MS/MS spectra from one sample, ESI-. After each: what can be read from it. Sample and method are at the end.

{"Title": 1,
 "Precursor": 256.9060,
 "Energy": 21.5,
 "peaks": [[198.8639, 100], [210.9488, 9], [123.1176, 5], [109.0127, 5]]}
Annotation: Likely inorganic or metal-containing ion. RT 12.4 min.

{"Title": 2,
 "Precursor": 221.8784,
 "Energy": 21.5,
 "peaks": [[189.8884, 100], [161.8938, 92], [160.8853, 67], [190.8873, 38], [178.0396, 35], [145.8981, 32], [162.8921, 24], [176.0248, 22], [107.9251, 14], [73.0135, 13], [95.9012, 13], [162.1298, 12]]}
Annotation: Likely inorganic or metal-containing ion. RT 12.4 min.

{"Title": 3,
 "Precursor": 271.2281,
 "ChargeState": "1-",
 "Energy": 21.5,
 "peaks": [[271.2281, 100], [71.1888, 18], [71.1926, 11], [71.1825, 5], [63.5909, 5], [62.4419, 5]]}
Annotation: Tentative composition C16H31O3-. This scan alone may not settle the call. RT 12.5 min.

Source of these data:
Sample origin: Solanum lycopersicum
Instrument: Thermo Q Exactive Plus Orbitrap
Study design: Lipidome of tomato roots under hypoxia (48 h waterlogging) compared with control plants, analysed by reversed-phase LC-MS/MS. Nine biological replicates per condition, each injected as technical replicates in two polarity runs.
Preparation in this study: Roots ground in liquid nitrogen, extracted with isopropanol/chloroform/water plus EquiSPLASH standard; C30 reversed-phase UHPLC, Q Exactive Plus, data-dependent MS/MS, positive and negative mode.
Strain: Moneymaker
Method: C30 reversed phase, negative mode
Material: roots
Extract: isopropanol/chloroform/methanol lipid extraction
Treatment: hypoxia (48 h waterlogging)
Dataset: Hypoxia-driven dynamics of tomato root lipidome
